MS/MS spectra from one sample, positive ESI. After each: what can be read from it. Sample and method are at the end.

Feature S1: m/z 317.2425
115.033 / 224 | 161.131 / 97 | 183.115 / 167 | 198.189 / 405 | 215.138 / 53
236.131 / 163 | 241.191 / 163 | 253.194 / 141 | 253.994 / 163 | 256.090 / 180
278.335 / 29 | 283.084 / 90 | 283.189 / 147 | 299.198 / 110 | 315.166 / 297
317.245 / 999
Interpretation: Best ion formula, uncertain: C16H33N2O4+. A better scan would help confirm this. Much of the strong signal is not assigned to this ion. Eluted at 3.9 min.

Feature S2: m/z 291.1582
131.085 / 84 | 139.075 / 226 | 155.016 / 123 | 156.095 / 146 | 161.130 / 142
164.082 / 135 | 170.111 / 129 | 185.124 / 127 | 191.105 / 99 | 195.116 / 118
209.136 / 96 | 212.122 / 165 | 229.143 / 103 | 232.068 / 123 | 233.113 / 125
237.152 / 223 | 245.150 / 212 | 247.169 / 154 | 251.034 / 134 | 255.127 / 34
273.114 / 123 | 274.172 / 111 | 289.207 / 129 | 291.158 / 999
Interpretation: Composition C17H23O4+; not identified further. A better scan would help confirm this. Eluted at 3.7 min.

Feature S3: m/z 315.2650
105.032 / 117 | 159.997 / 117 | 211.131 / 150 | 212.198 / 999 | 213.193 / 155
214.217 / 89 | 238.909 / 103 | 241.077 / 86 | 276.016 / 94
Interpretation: Composition C17H35N2O3+; not identified further. A better scan would help confirm this. Eluted at 4.0 min.
Assigned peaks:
- 214.217 C13H28NO+
- 212.198 C13H26NO+
- 105.032 C7H5O+
Ranked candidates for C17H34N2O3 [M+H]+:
- 2-[3-(decanoylamino)propyl-dimethylazaniumyl]acetate, CCCCCCCCCC(=O)NCCC[N+](C)(C)CC(=O)[O-], p=48%
- other, p=52%

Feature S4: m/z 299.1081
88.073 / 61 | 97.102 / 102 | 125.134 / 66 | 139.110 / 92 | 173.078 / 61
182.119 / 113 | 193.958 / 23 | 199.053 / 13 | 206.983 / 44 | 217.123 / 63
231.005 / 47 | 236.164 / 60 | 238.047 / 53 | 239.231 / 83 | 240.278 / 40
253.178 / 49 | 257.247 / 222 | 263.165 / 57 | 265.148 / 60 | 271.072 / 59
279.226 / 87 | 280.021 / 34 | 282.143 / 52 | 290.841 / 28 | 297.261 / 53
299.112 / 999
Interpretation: Composition C12H20NaO7+; not identified further. This ion alone may not settle the call. Eluted at 3.9 min.

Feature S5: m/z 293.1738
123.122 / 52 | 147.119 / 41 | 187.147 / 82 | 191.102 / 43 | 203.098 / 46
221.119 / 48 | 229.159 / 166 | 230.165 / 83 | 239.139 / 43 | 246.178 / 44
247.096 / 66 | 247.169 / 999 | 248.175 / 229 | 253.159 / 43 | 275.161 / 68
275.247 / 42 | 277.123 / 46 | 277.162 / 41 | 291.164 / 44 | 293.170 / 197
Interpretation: Likely formula C17H24O4 ([M+H]+, ion C17H25O4+). Eluted at 3.8 min.
Assigned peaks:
- 275.161 C17H23O3+
- 247.169 C16H23O2+
- 229.159 C16H21O+
- 221.119 C13H17O3+
- 187.147 C14H19+
- 147.119 C11H15+

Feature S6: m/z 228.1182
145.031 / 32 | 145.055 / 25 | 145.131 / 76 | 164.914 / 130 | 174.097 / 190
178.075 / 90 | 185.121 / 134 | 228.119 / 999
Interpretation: Best ion formula, uncertain: C9H19NNaO4+. This ion alone may not settle the call. Eluted at 3.9 min.

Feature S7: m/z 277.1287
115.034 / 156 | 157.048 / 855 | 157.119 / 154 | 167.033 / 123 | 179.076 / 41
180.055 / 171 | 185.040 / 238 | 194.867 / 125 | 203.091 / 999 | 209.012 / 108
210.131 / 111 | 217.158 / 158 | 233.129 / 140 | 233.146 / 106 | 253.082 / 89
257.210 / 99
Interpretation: [M+H]+ of C12H20O7, probably Triethyl citrate, CCOC(=O)CC(O)(CC(=O)OCC)C(=O)OCC. Class: Carboxylic acids and derivatives. Eluted at 3.9 min.
Assigned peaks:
- 203.091 C9H15O5+
- 157.048 C7H9O4+
Ranked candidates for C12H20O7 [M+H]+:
- Triethyl citrate, CCOC(=O)CC(O)(CC(=O)OCC)C(=O)OCC, p=84%
- diethyl 3-hydroxy-3-(2-methoxyacetyl)pentanedioate, CCOC(=O)CC(O)(CC(=O)OCC)C(=O)COC, p=5%
- CCOC(=O)CC(CC)(OCC(=O)O)C(=O)OCC, p=5%
- other, p=6%

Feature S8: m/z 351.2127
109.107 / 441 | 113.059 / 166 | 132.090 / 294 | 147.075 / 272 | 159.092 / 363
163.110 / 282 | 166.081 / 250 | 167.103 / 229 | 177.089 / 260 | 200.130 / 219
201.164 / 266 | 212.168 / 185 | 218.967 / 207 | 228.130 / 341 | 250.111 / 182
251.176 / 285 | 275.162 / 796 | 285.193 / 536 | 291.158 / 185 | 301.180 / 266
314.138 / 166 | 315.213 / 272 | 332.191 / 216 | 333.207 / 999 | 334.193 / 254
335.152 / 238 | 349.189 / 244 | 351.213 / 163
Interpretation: Composition C20H31O5+; not identified further. A better scan would help confirm this. Much of the strong signal is not assigned to this ion. Eluted at 3.8 min.

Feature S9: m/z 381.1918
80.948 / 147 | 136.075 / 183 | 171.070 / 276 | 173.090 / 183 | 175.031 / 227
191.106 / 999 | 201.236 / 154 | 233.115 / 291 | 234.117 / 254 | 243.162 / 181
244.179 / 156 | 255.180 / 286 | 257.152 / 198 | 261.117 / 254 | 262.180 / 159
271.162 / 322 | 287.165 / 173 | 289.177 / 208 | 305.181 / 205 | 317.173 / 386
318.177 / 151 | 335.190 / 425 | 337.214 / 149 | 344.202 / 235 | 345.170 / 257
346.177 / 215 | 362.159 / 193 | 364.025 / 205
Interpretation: Formula candidates: C21H25N4O3+ (score 0.34, explains 81%). Precursor loses 2 H2O to 345.170, CH2O2 + H2O to 317.173. Eluted at 3.8 min.

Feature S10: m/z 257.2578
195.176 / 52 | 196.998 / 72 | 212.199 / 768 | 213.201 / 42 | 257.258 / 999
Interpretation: Best ion formula, uncertain: C15H33N2O+. Eluted at 4.0 min.
Assigned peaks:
- 257.258 C15H33N2O+ precursor
- 212.199 C13H26NO+
Ranked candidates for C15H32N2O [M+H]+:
- N-[3-(dimethylamino)propyl]decanamide, CCCCCCCCCC(=O)NCCCN(C)C, p=13%
- other, p=87%

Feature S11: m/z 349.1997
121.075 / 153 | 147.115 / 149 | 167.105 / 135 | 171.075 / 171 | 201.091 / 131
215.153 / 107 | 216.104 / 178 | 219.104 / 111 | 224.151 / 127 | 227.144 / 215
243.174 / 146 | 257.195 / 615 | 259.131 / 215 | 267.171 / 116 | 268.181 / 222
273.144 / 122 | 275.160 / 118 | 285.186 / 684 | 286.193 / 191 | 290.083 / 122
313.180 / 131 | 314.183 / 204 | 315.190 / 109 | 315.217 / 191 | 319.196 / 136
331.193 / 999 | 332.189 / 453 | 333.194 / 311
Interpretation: Likely formula C20H28O5 ([M+H]+, ion C20H29O5+). Eluted at 4.0 min.
Assigned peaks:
- 331.193 C20H27O4+
- 313.180 C20H25O3+
- 285.186 C19H25O2+
- 267.171 C19H23O+
- 259.131 C16H19O3+
- 243.174 C17H23O+
- 227.144 C16H19O+
- 219.104 C13H15O3+
- 201.091 C13H13O2+
- 167.105 C10H15O2+
- 147.115 C11H15+

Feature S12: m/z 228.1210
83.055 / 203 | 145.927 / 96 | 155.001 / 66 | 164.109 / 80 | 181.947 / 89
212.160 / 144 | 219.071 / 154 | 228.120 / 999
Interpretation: Composition C9H19NNaO4+; not identified further. This ion alone may not settle the call. Eluted at 3.7 min.

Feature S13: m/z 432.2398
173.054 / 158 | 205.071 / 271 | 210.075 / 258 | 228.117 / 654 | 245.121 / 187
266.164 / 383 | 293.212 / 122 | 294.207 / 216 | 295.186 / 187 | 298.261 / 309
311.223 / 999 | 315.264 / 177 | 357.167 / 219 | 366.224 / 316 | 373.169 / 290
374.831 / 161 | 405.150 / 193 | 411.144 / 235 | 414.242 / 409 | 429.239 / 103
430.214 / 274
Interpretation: Precursor loses C3H9N to 373.169. Fragments with one fitting formula: 173.054 C6H9N2O4+. Eluted at 4.0 min.

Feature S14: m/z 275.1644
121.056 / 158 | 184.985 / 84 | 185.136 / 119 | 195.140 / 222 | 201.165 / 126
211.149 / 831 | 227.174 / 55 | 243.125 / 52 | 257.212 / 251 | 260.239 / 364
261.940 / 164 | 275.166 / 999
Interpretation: Best ion formula, uncertain: C17H23O3+. A better scan would help confirm this. Eluted at 3.8 min.
Assigned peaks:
- 275.166 C17H23O3+ precursor
- 211.149 C16H19+
- 201.165 C15H21+
- 195.140 C12H19O2+

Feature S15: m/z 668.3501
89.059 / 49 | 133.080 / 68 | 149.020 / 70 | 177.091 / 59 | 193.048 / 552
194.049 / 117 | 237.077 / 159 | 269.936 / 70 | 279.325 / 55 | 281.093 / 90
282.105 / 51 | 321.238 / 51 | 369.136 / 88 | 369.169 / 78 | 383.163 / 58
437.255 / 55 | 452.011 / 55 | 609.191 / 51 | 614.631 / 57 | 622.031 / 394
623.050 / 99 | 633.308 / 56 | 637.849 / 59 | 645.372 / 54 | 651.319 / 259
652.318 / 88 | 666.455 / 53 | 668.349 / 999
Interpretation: Likely formula C30H50O15 ([M+NH4]+, ion C30H54NO15+). A better scan would help confirm this. Eluted at 3.6 min.
Assigned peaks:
- 668.349 C30H54NO15+ precursor
- 652.318 C29H50NO15+
- 651.319 C30H51O15+
- 633.308 C30H49O14+
- 369.136 C14H25O11+
- 281.093 C21H13O+
- 269.936 C4NO13+
- 237.077 C12H13O5+
- 193.048 C10H9O4+
- 177.091 C11H13O2+
- 89.059 C4H9O2+

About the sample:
Species: Homo sapiens
MS platform: maXis
Preparation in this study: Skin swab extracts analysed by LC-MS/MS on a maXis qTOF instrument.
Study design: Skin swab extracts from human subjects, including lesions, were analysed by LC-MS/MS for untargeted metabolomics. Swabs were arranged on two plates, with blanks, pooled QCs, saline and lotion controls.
Material: skin swab extract
Study: skin swabs
Keywords: skin swabs, lesions
MassIVE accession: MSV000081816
